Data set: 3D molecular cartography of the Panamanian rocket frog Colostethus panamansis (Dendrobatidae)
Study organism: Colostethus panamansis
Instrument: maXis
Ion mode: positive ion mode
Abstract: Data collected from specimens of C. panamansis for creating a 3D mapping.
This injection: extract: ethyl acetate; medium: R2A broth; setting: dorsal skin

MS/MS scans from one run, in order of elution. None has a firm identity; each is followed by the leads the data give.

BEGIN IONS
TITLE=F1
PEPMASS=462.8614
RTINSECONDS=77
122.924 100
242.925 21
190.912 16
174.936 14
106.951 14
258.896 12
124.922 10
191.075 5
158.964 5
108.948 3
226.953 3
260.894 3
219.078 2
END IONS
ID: Likely inorganic or metal-containing ion. (p = 0.80)

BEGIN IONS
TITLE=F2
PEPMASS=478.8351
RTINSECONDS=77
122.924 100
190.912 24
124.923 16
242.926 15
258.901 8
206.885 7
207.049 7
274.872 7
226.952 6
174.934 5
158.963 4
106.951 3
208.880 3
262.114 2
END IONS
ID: Likely inorganic or metal-containing ion. (p = 0.80)

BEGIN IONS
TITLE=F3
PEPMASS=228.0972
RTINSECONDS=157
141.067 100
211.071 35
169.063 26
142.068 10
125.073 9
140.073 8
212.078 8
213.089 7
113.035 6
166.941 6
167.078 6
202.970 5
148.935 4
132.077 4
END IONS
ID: Tentative composition C9H14N3O4+. (p = 0.54).
Annotated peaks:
- 211.071: C9H11N2O4+ (loss of NH3)
- 169.063: C7H9N2O3+ (loss of C2H5NO)
- 141.067: C6H9N2O2+ (loss of C3H5NO2)
- 132.077: C4H10N3O2+ (loss of C5H4O2)
- 125.073: C6H9N2O+
- 113.035: C4H5N2O2+

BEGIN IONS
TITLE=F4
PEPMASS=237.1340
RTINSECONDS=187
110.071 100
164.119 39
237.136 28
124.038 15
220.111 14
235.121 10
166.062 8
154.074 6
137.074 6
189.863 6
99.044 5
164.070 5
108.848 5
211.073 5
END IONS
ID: Ion C11H17N4O2+, likely [M+H]+ of C11H16N4O2; structure open. (p = 0.76).
Annotated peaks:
- 237.136: C11H17N4O2+ (precursor)
- 220.111: C11H14N3O2+ (loss of NH3)
- 166.062: C7H8N3O2+ (loss of C4H9N)
- 164.119: C9H14N3+ (loss of C2H3NO2)
- 164.070: C9H10NO2+ (loss of C2H7N3)
- 124.038: C6H6NO2+
- 110.071: C5H8N3+
- 99.044: C5H7O2+

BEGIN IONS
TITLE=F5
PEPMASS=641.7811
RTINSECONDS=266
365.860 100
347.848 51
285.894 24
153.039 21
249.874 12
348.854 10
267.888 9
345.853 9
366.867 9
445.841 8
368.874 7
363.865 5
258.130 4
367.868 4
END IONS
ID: Likely inorganic or metal-containing ion. (p = 0.80)

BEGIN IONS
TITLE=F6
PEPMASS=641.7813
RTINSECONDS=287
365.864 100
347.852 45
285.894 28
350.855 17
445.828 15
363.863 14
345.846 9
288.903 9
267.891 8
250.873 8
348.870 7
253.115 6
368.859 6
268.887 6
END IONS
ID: Likely inorganic or metal-containing ion. (p = 0.80)

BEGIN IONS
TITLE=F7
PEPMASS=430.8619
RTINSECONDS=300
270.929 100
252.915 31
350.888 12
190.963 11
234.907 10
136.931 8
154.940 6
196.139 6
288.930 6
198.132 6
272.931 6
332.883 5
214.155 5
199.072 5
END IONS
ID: Likely inorganic or metal-containing ion. A better scan would help confirm this. (p = 0.60)

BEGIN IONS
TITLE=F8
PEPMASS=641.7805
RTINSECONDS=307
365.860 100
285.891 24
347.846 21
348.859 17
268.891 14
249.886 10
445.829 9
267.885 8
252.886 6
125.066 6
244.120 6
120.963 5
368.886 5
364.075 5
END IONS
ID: Likely inorganic or metal-containing ion. A better scan would help confirm this. (p = 0.63)

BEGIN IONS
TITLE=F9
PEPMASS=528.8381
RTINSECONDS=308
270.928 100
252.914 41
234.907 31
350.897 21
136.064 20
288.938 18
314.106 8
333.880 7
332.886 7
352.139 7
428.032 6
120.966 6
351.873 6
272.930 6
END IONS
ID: Likely inorganic or metal-containing ion. (p = 0.80)

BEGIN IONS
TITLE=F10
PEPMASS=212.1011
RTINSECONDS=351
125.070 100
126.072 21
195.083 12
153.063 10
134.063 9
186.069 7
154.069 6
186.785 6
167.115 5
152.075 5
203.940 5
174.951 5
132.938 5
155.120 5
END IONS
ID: Tentative composition C9H14N3O3+. A better scan would help confirm this. (p = 0.73).
Annotated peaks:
- 125.070: C6H9N2O+ (loss of C3H5NO2)

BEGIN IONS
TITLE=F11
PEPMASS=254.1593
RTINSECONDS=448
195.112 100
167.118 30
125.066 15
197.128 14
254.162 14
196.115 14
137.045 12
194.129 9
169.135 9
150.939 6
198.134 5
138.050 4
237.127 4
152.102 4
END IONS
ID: Tentatively Verpacamide A, NC(N)=NCCCC1NC(=O)C2CCCN2C1=O or a related isomer (C11H19N5O2, [M+H]+). A better scan would help confirm this. (p = 0.57).
Possible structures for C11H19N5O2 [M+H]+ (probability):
- Verpacamide A, NC(N)=NCCCC1NC(=O)C2CCCN2C1=O (0.57)
- none of these (0.43)
Annotated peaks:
- 254.162: C11H20N5O2+ (precursor)
- 198.134: C8H16N5O+ (loss of C3H4O)
- 197.128: C10H17N2O2+ (loss of CH3N3)
- 195.112: C10H15N2O2+ (loss of CH5N3)
- 194.129: C10H16N3O+ (loss of CH4N2O)
- 169.135: C9H17N2O+ (loss of C2H3N3O)
- 167.118: C9H15N2O+ (loss of C2H5N3O)
- 137.045: C5H5N4O+

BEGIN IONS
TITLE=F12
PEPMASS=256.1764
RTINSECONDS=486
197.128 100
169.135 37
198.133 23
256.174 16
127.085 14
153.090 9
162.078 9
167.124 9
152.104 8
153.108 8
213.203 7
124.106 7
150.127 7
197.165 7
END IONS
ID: Ion C11H22N5O2+, likely [M+H]+ of C11H21N5O2; structure open. Likely class: Carboxylic acids and derivatives. A better scan would help confirm this. (p = 0.86).
Possible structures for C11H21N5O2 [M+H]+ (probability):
- CC(C)C1NC(=O)C(CCCNC(=N)N)NC1=O (in silico) (0.14)
- none of these (0.86)
Annotated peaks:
- 256.174: C11H22N5O2+ (precursor)
- 197.128: C10H17N2O2+ (loss of CH5N3)
- 169.135: C9H17N2O+ (loss of C2H5N3O)

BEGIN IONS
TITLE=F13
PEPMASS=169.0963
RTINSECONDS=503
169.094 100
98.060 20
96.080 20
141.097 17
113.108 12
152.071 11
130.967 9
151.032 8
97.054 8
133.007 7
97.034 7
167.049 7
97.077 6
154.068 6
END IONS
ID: Small ions: 113.108 C6H13N2+, 97.077 C5H9N2+.

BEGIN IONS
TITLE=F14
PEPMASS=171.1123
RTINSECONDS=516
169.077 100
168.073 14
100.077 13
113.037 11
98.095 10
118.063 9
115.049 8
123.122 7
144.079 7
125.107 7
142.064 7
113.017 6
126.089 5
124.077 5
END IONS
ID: Small ions: 115.049 C4H7N2O2+, 98.095 C6H12N+.

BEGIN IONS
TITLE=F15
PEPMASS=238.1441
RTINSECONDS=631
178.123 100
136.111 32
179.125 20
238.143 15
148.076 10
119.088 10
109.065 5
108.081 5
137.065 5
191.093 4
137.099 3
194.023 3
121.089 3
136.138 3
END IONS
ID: Ion C13H20NO3+, likely [M+H]+ of C13H19NO3; structure open. (p = 0.82).
Annotated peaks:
- 238.143: C13H20NO3+ (precursor)
- 178.123: C11H16NO+ (loss of C2H4O2)
- 148.076: C9H10NO+ (loss of C4H10O2)
- 136.111: C9H14N+
- 109.065: C7H9O+
- 108.081: C7H10N+

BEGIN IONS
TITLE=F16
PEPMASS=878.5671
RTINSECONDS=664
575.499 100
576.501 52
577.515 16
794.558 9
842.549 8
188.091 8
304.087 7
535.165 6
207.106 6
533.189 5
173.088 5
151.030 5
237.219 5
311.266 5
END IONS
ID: Tentative composition C45H85NO13P+. A better scan would help confirm this. (p = 0.61).
Possible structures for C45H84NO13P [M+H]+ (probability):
- CCCCCC=CCC=CCCCCCCCC(=O)OC(COC(=O)CCCCCCCCCCCCCCC)COP(=O)(O)OCCNCC1(O)OCC(O)C(O)C1O (0.30)
- none of these (0.70)
Annotated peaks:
- 842.549: C45H81NO11P+ (loss of 2 H2O)
- 576.501: C36H66NO4+
- 237.219: C16H29O+
- 188.091: C8H14NO4+

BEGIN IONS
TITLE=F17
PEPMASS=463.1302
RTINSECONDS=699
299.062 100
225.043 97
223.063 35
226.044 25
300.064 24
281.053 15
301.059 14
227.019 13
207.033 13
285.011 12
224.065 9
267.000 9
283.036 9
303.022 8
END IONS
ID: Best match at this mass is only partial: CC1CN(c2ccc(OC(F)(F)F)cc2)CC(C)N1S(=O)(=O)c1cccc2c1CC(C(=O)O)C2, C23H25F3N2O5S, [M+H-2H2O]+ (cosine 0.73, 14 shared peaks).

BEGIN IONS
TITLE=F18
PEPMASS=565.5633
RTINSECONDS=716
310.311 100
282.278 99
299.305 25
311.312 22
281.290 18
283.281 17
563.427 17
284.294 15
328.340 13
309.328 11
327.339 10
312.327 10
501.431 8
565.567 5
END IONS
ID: Tentatively N-[2-(hexadecanoylamino)ethyl]octadecanamide, CCCCCCCCCCCCCCCCCC(=O)NCCNC(=O)CCCCCCCCCCCCCCC or a related isomer (C36H72N2O2, [M+H]+). A better scan would help confirm this. (p = 0.68).
Possible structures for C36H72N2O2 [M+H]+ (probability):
- N-[2-(hexadecanoylamino)ethyl]octadecanamide, CCCCCCCCCCCCCCCCCC(=O)NCCNC(=O)CCCCCCCCCCCCCCC (0.68)
- none of these (0.32)
Annotated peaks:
- 565.567: C36H73N2O2+ (precursor)
- 327.339: C20H43N2O+
- 312.327: C20H42NO+
- 310.311: C20H40NO+
- 309.328: C20H41N2+
- 299.305: C18H39N2O+
- 284.294: C18H38NO+
- 282.278: C18H36NO+

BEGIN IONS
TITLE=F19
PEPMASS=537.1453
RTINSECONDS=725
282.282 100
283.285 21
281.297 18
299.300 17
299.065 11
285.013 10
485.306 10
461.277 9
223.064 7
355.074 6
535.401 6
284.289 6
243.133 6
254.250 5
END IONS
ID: Likely siloxane background ion. A better scan would help confirm this. (p = 0.83)

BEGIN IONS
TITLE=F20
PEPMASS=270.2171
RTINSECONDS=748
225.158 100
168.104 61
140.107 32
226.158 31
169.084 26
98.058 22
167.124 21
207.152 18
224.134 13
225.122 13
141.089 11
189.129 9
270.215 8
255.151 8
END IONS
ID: Tentative composition C14H28N3O2+. (p = 0.51).
Annotated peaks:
- 270.215: C14H28N3O2+ (precursor)
- 226.158: C11H20N3O2+ (loss of C3H8)
- 225.158: C12H21N2O2+ (loss of C2H7N)
- 207.152: C12H19N2O+ (loss of C2H9NO)
- 168.104: C9H14NO2+
- 140.107: C8H14NO+

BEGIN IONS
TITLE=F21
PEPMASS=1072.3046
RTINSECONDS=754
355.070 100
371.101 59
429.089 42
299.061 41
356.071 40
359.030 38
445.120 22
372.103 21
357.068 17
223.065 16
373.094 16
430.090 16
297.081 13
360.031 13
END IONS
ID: Likely siloxane background ion. (p = 0.95)

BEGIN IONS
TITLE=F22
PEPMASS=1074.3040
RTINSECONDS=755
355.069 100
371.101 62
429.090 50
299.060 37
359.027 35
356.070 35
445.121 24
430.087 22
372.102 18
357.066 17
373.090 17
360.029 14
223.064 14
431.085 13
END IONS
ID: Likely siloxane background ion. (p = 0.95)

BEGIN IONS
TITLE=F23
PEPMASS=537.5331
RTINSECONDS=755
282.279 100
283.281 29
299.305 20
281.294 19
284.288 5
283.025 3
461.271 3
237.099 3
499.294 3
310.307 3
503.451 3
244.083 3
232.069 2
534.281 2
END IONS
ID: Tentatively N-[2-(hexadecanoylamino)ethyl]hexadecanamide, CCCCCCCCCCCCCCCC(=O)NCCNC(=O)CCCCCCCCCCCCCCC or a related isomer (C34H68N2O2, [M+H]+). A better scan would help confirm this. (p = 0.70).
Possible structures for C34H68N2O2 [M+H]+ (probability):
- N-[2-(hexadecanoylamino)ethyl]hexadecanamide, CCCCCCCCCCCCCCCC(=O)NCCNC(=O)CCCCCCCCCCCCCCC (0.70)
- none of these (0.30)
Annotated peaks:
- 299.305: C18H39N2O+
- 282.279: C18H36NO+
- 281.294: C18H37N2+

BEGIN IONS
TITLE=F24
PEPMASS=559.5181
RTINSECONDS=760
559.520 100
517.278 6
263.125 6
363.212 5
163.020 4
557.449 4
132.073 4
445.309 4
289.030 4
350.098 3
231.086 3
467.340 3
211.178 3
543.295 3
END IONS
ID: The ion is C34H68N2NaO2+. Another ion of the same compound would help confirm this.

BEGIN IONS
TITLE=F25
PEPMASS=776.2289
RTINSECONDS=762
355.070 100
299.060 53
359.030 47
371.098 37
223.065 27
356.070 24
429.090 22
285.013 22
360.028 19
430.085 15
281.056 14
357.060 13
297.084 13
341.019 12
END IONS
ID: Likely siloxane background ion. (p = 0.95)

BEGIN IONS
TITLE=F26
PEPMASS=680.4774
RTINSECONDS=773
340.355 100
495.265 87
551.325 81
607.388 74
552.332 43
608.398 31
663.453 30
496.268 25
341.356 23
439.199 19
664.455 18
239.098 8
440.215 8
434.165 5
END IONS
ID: Tentative composition C42H67NO4P+. (p = 0.67).
Annotated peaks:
- 664.455: C41H63NO4P+ (loss of CH4)
- 663.453: C42H64O4P+ (loss of NH3)
- 607.388: C38H56O4P+ (loss of C4H11N)
- 551.325: C34H48O4P+
- 495.265: C30H40O4P+
- 439.199: C26H32O4P+
- 340.355: C22H46NO+

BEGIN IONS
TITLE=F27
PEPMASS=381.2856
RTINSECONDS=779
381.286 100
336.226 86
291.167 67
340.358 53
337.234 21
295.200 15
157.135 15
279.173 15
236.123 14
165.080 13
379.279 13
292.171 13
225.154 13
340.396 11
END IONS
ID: Tentative composition C20H37N4O3+. A better scan would help confirm this.

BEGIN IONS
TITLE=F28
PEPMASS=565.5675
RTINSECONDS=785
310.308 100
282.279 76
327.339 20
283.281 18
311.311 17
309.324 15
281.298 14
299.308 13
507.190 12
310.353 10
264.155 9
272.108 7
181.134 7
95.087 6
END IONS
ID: Tentative composition C36H73N2O2+. (p = 0.57).
Possible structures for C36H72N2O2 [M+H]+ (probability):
- N-[2-(hexadecanoylamino)ethyl]octadecanamide, CCCCCCCCCCCCCCCCCC(=O)NCCNC(=O)CCCCCCCCCCCCCCC (0.19)
- N-[4-(hexadecanoylamino)butyl]hexadecanamide, CCCCCCCCCCCCCCCC(=O)NCCCCNC(=O)CCCCCCCCCCCCCCC (0.09)
- none of these (0.72)
Annotated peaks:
- 327.339: C20H43N2O+
- 310.308: C20H40NO+
- 309.324: C20H41N2+
- 299.308: C18H39N2O+
- 282.279: C18H36NO+
- 281.298: C18H37N2+
- 181.134: C10H17N2O+
- 95.087: C7H11+

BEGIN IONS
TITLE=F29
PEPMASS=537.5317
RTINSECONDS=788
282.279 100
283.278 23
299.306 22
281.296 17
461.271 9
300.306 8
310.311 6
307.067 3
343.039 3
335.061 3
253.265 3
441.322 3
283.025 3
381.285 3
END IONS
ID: Tentatively N-[2-(hexadecanoylamino)ethyl]hexadecanamide, CCCCCCCCCCCCCCCC(=O)NCCNC(=O)CCCCCCCCCCCCCCC or a related isomer (C34H68N2O2, [M+H]+). Likely class: Fatty Acyls. (p = 0.64).
Possible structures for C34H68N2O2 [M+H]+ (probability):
- N-[2-(hexadecanoylamino)ethyl]hexadecanamide, CCCCCCCCCCCCCCCC(=O)NCCNC(=O)CCCCCCCCCCCCCCC (0.64)
- none of these (0.36)
Annotated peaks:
- 310.311: C20H40NO+
- 299.306: C18H39N2O+
- 282.279: C18H36NO+
- 281.296: C18H37N2+
